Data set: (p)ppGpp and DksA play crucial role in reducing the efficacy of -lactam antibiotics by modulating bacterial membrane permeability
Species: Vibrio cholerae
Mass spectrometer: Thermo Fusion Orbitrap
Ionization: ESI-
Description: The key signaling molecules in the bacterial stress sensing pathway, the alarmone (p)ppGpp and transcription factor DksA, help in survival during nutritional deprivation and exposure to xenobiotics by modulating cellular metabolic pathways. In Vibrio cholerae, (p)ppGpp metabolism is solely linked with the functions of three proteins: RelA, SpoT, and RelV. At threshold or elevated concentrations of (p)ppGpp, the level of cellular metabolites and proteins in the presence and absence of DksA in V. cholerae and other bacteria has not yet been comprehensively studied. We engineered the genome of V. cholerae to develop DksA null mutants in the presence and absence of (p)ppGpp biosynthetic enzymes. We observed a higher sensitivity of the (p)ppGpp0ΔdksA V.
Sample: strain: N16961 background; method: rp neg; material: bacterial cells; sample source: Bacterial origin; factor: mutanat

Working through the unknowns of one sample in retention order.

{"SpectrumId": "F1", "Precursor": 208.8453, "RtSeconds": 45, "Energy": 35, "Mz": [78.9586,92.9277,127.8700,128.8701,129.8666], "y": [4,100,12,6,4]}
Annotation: Likely inorganic or metal-containing ion.

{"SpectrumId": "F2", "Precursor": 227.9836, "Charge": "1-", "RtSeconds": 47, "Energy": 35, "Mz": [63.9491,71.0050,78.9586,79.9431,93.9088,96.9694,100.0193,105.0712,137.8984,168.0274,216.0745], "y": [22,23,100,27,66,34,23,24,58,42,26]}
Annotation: Likely inorganic or metal-containing ion.

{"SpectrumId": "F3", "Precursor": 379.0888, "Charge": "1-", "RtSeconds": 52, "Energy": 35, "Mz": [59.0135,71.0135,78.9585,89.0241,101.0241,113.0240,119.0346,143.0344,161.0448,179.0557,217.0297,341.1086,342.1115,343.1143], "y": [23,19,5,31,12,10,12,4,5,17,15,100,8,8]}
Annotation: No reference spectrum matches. Formula: undetermined.

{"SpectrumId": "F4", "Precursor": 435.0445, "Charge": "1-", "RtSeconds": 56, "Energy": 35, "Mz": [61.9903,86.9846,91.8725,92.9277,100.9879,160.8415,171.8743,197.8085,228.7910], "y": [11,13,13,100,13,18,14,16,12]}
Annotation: Likely inorganic or metal-containing ion.

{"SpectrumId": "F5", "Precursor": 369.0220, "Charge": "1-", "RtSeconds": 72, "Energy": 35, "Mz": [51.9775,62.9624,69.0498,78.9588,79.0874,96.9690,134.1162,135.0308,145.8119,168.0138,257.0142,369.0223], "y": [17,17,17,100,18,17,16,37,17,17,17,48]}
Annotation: [M+Na-2H]- of C10H13N4O8P, probably Inosine-5'-monophosphate, O=c1nc[nH]c2c1ncn2C1OC(COP(=O)(O)O)C(O)C1O. Class: Purine nucleotides. Another ion of the same compound would help confirm this.
Peaks: 369.0223: C10H11N4NaO8P- (precursor); 96.9690: H2O4P- dihydrogen phosphate; 78.9588: O3P- metaphosphate

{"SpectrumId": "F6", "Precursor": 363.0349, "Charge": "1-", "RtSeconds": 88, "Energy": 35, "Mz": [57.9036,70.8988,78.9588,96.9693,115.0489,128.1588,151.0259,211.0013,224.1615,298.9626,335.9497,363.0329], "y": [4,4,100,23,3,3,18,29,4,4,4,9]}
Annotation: [M-H]- of C10H13N4O9P; best candidate, uncertain: Xanthosine 5'-monophosphate, O=c1[nH]c(=O)c2ncn(C3OC(COP(=O)(O)O)C(O)C3O)c2[nH]1. Class: Purine nucleotides. The spectrum may be mixed.
Peaks: 363.0329: C10H12N4O9P- (precursor); 211.0013: C5H8O7P-; 151.0259: C5H3N4O2-; 96.9693: H2O4P-; 78.9588: O3P-
Candidates for C10H13N4O9P [M-H]-, with the chance of each: Xanthosine 5'-monophosphate, O=c1[nH]c(=O)c2ncn(C3OC(COP(=O)(O)O)C(O)C3O)c2[nH]1: 0.61; O=c1[nH]c(=O)c2ncn(C3OC(CO)C(O)C3OP(=O)(O)O)c2[nH]1: 0.04; other: 0.35

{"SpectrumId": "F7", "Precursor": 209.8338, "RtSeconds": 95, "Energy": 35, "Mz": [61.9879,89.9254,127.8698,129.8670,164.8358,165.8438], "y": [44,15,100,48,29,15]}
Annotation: Likely inorganic or metal-containing ion.

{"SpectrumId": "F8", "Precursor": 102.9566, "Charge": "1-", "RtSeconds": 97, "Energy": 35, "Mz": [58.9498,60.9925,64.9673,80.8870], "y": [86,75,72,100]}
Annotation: Likely inorganic or metal-containing ion.

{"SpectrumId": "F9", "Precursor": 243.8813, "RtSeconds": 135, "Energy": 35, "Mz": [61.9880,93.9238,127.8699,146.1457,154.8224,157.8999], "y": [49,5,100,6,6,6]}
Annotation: Likely inorganic or metal-containing ion.

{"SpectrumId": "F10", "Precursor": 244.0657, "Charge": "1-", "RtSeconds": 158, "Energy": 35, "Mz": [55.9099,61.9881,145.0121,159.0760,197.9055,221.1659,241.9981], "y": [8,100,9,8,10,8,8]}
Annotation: Composition C9H11N2O6-; not identified further. The selected precursor is its M+1 isotope peak. The spectrum may be mixed.

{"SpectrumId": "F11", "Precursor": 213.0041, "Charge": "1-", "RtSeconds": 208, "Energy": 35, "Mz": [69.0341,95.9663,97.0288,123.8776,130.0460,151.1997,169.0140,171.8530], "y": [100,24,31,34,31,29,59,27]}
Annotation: Best ion formula, uncertain: C8H5O7-.

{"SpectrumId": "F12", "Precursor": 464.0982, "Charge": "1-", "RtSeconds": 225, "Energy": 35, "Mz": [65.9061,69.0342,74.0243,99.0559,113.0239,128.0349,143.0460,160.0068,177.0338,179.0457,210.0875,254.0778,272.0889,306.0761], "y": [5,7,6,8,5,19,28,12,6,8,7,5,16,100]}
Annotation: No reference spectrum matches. Tentative formulas, best first: C16H22N3O11S- (score 0.76, explains 80%). The first would be C16H23N3O11S as [M-H]-. If C16H22N3O11S-: main product ions: 306.0761 C10H16N3O6S-, 272.0889 C10H14N3O6-, 254.0778 C10H12N3O5-, 210.0875 C9H12N3O3-, 179.0457 C8H7N2O3-, 160.0068 C5H6NO3S-, 143.0460 C5H7N2O3-, 128.0349 C5H6NO3-, 113.0239 C5H5O3-, 99.0559 C4H7N2O-, 74.0243 C2H4NO2-, 69.0342 C4H5O-.

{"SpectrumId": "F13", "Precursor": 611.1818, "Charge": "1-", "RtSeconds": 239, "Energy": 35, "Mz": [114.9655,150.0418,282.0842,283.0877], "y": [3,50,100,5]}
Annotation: Best ion formula, uncertain: C21H27N10O12-. Another ion of the same compound would help confirm this.
Peaks: 282.0842: C10H12N5O5-; 150.0418: C5H4N5O-

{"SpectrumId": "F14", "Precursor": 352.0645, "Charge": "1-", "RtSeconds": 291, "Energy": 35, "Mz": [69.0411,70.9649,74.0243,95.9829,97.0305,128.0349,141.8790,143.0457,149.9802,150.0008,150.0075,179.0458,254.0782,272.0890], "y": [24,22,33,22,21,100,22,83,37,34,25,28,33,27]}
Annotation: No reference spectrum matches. Tentative formulas, best first: C11H18N3O6S2- (score 0.47, explains 58%).

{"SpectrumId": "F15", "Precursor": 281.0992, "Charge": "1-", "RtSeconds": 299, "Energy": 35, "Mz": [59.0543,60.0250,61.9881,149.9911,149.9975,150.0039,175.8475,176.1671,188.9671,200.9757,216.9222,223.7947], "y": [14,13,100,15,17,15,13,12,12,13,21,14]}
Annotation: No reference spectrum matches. Tentative formulas, best first: C9H17N2O8- (score 0.44, explains 27%).

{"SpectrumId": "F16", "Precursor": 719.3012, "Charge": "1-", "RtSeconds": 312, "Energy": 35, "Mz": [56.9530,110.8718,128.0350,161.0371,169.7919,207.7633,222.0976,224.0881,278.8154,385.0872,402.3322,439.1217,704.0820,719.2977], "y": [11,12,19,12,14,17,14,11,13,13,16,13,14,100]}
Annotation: Best ion formula, uncertain: C29H45N6O15-. The selected precursor is its M+2 isotope peak.

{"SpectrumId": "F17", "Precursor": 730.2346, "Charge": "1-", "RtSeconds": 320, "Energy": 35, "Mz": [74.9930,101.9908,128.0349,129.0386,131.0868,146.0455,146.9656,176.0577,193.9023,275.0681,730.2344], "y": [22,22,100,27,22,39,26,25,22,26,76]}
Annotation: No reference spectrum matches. Formula: undetermined.

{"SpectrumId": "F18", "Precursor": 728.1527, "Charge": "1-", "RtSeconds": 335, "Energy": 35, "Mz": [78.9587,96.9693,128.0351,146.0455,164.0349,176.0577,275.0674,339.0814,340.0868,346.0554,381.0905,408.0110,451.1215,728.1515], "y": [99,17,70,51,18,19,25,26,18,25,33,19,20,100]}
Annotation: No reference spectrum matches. Formula: undetermined.

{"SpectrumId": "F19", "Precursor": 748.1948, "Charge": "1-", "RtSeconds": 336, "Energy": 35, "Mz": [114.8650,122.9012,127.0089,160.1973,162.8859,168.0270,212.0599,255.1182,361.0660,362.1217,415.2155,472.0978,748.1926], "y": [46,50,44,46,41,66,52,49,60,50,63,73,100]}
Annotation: Likely formula C30H33N9O13 ([M+Na-2H]-, ion C30H31N9NaO13-). Class: Carboxylic acids and derivatives. Another ion of the same compound would help confirm this.

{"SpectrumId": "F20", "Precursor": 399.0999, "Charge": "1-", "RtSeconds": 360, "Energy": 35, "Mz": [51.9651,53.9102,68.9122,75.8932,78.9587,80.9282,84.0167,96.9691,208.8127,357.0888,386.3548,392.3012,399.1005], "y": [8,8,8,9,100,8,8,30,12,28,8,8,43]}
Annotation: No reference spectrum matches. Tentative formulas, best first: C13H24N2O8PS- (score 0.50, explains 44%). The first would be C13H25N2O8PS as [M-H]-. If C13H24N2O8PS-: fragments: 357.0888 C11H22N2O7PS-, 96.9691 H2O4P-, 78.9587 O3P-. Precursor loses C2H2O to 357.0888.

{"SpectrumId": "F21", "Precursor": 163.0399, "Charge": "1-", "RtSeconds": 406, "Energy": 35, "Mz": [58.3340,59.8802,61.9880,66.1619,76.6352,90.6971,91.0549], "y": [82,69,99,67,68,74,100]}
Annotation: Best ion formula, uncertain: C9H7O3-. Much of the strong signal is not assigned to this ion. The spectrum may be mixed.

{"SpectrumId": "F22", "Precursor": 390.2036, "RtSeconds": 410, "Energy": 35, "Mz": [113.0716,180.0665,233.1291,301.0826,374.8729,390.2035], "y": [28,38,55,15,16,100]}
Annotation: Best ion formula, uncertain: C20H28N3O5-.
Peaks: 390.2035: C20H28N3O5- (precursor); 233.1291: C13H17N2O2-; 180.0665: C9H10NO3-; 113.0716: C5H9N2O-
Candidates for C20H29N3O5 [M-H]-, with the chance of each: Leu-Pro-Tyr, CC(C)CC(N)C(=O)N1CCCC1C(=O)NC(Cc1ccc(O)cc1)C(=O)O: 0.13; Ile-Pro-Tyr, CCC(C)C(N)C(=O)N1CCCC1C(=O)NC(Cc1ccc(O)cc1)C(=O)O: 0.07; other: 0.80

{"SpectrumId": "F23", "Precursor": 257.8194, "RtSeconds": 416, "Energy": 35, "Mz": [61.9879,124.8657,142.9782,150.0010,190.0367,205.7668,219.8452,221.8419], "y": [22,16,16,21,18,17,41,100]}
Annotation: Likely inorganic or metal-containing ion.

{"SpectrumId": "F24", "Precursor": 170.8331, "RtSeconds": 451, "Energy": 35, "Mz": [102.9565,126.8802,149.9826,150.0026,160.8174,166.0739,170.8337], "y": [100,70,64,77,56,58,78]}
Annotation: Likely inorganic or metal-containing ion. The spectrum may be mixed.

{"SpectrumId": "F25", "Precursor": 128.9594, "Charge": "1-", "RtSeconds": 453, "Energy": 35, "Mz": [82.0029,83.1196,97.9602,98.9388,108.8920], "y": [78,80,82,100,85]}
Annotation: Likely inorganic or metal-containing ion. The spectrum may be mixed.

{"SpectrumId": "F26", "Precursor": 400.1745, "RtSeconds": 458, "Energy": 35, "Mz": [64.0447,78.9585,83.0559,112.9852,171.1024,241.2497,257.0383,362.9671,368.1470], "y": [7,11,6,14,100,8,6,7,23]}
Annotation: Likely formula C15H32NO9P ([M-H]-, ion C15H31NO9P-). Class: Glycerophospholipids.
Peaks: 368.1470: C14H27NO8P- loss of CH4O; 171.1024: C9H15O3-; 78.9585: O3P-

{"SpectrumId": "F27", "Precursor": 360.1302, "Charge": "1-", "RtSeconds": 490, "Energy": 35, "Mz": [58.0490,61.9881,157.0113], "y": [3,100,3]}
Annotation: Composition C15H22NO9-; not identified further. A better scan would help confirm this.

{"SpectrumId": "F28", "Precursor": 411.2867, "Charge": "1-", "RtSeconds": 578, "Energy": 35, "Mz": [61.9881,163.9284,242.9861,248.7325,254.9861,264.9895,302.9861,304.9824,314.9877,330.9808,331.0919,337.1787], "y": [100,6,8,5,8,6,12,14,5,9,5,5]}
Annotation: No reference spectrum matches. Tentative formulas, best first: C22H39N2O5- (score 0.32, explains 25%). The spectrum may be mixed.

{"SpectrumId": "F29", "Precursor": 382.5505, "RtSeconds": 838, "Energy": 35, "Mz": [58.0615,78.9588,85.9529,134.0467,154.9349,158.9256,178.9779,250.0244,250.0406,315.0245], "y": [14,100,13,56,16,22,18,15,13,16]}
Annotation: Likely inorganic or metal-containing ion.
